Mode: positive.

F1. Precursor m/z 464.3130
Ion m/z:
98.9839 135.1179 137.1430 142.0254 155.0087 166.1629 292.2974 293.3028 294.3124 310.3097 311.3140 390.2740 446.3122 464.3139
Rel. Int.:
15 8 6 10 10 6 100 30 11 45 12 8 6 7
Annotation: Probably LPE O-18:2, C23H46NO6P, as [M+H]+. This scan alone may not settle the call. Estimated probability 0.75. Retention time: 6.9 min.
Assigned peaks: m/z 464.3139 C23H47NO6P+ precursor; m/z 390.2740 C20H41NO4P+ (C3H6O2 lost); m/z 310.3097 C20H40NO+ (C3H7O5P lost); m/z 292.2974 C20H38N+ (C3H9O6P lost); m/z 142.0254 C2H9NO4P+; m/z 98.9839 H4O4P+

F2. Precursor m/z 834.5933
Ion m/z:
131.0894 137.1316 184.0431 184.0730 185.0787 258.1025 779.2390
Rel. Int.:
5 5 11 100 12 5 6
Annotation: Ion formula probably C48H85NO8P+. Estimated probability 0.59. Retention time: 7.3 min.
Assigned peaks: m/z 137.1316 C10H17+

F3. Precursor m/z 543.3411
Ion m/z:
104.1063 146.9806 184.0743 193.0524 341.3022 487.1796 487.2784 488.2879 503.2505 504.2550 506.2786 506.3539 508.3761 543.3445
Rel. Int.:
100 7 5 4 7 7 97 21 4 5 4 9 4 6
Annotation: Tentatively the lipid LPS 18:0 (C24H48NO9P, [M+NH4]+). This ion alone may not settle the call. Estimated probability 0.53. Retention time: 7.4 min.
Assigned peaks: m/z 543.3445 C24H52N2O9P+ precursor; m/z 487.2784 C20H44N2O9P+ (C4H8 lost); m/z 341.3022 C21H41O3+; m/z 104.1063 C5H14NO+

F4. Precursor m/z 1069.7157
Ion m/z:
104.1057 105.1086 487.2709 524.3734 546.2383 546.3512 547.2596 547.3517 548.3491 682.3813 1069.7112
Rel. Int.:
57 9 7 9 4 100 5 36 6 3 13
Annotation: The ion is C52H108N2NaO14P2+. Some main peaks are unassigned, so the spectrum may be mixed. Retention time: 7.4 min.

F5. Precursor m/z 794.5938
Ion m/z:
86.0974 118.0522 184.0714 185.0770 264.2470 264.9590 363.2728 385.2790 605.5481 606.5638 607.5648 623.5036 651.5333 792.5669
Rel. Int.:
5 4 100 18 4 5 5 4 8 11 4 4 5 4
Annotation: Ion formula probably C42H85NO10P+. Class: Glycerophospholipids. Estimated probability 0.65. Retention time: 7.5 min.
Assigned peaks: m/z 651.5333 C36H76O7P+ (C6H9NO3 lost); m/z 605.5481 C39H73O4+ (C3H12NO6P lost); m/z 363.2728 C19H39O6+; m/z 86.0974 C5H12N+

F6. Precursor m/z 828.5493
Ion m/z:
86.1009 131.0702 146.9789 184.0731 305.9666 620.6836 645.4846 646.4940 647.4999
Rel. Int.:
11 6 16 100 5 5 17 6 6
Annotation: Ion formula probably C46H80NNaO8P+. Class: Glycerophospholipids. Estimated probability 0.63. Retention time: 8.0 min.
Assigned peaks: m/z 131.0702 C6H11O3+

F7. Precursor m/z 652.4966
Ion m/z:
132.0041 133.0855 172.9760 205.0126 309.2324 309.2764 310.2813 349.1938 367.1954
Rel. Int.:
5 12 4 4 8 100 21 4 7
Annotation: [M+NH4]+ of C34H66O10; a weak lead is CCCCCCCCC=CCCCCCCCC(=O)OCCOCCOCCOCCOCCOCCOCCOCCO or something close to it. Class: Fatty Acyls. Estimated probability 0.58. Retention time: 8.7 min.
Candidates for C34H66O10 [M+NH4]+, with the chance of each: CCCCCCCCC=CCCCCCCCC(=O)OCCOCCOCCOCCOCCOCCOCCOCCO, p=0.58; something else, p=0.42
Assigned peaks: m/z 367.1954 C16H31O9+; m/z 309.2764 C20H37O2+

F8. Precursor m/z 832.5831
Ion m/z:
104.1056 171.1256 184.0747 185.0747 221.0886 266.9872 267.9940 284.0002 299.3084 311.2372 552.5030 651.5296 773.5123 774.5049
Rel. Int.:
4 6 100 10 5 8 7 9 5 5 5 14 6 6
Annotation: C48H83NO8P+; most likely C48H82NO8P as [M+H]+. No structure assigned. Class: Glycerophospholipids. Estimated probability 0.81. Retention time: 9.5 min.
Assigned peaks: m/z 774.5049 C44H73NO8P+ (C4H10 lost); m/z 773.5123 C45H74O8P+ (C3H9N lost); m/z 311.2372 C22H31O+; m/z 104.1056 C5H14NO+

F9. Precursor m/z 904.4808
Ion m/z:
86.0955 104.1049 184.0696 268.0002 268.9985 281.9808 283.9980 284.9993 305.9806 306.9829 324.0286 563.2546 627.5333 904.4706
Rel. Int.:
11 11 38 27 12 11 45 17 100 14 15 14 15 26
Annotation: By mass alone: 86.0955 C5H12N+. Retention time: 10.0 min.

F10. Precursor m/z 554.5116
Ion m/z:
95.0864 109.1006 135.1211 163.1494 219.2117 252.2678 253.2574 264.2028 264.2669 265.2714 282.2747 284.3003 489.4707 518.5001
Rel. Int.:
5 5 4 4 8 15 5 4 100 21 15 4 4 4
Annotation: C34H68NO4+; most likely C34H67NO4 as [M+H]+. No structure assigned. This scan alone may not settle the call. Estimated probability 0.86. Retention time: 10.1 min.
Assigned peaks: m/z 264.2669 C18H34N+; m/z 252.2678 C17H34N+; m/z 219.2117 C16H27+; m/z 109.1006 C8H13+; m/z 95.0864 C7H11+

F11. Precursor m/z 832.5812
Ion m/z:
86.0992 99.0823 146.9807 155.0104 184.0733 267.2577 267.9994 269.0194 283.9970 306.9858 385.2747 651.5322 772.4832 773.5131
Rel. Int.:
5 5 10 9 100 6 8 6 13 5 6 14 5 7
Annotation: Tentatively the lipid PC 40:7 (C48H82NO8P, [M+H]+). Estimated probability 0.54. Retention time: 10.2 min.
Assigned peaks: m/z 773.5131 C45H74O8P+ (C3H9N lost); m/z 385.2747 C25H37O3+; m/z 283.9970 C10H7NO7P+; m/z 269.0194 C11H10O6P+; m/z 267.9994 C10H7NO6P+; m/z 155.0104 C3H8O5P+

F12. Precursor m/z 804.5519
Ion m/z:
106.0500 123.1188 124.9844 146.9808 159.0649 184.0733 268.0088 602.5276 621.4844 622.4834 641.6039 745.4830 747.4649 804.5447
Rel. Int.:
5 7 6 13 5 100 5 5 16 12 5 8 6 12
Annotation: Probably PC 38:7, C46H78NO8P, as [M+H]+. Estimated probability 0.90. Retention time: 10.4 min.
Assigned peaks: m/z 804.5447 C46H79NO8P+ precursor; m/z 745.4830 C43H70O8P+ (C3H9N lost); m/z 159.0649 C7H11O4+; m/z 106.0500 C3H8NO3+

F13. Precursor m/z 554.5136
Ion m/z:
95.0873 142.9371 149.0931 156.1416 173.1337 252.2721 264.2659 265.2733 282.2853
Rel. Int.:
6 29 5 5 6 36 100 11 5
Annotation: The ion is C34H68NO4+. This scan alone may not settle the call. Some main peaks are unassigned, so the spectrum may be mixed. Retention time: 10.9 min.

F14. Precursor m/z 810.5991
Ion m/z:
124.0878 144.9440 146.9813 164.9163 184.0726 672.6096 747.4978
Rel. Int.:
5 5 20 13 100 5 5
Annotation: C46H85NO8P+; most likely C46H84NO8P as [M+H]+. No structure assigned. Class: Glycerophospholipids. Estimated probability 0.86. Retention time: 11.3 min.

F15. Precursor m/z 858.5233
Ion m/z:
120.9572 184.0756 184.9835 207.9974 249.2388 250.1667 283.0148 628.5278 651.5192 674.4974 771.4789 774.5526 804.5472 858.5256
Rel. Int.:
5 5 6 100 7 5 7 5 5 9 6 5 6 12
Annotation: C46H78NNaO10P+; most likely C46H78NO10P as [M+Na]+. No structure assigned. Class: Glycerophospholipids. This scan alone may not settle the call. Estimated probability 0.87. Retention time: 13.2 min.
Assigned peaks: m/z 858.5256 C46H78NNaO10P+ precursor; m/z 207.9974 C3H8NNaO6P+

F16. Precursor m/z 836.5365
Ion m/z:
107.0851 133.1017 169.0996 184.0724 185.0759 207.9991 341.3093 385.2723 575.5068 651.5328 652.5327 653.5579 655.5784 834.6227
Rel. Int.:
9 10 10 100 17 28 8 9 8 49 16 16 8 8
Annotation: Probably PS 40:6, C46H78NO10P, as [M+H]+. Estimated probability 0.78. Retention time: 13.2 min.
Assigned peaks: m/z 207.9991 C5H7NO6P+; m/z 133.1017 C10H13+; m/z 107.0851 C8H11+

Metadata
Organism or sample type: Mus musculus
MS platform: maXis
Material: esophagus
Treatment: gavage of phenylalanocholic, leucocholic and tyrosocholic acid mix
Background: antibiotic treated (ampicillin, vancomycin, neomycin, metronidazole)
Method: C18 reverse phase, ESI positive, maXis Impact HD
Health: healthy
Extract: methanol-water (7:3)
Project: Antibiotic Mice All Tissue
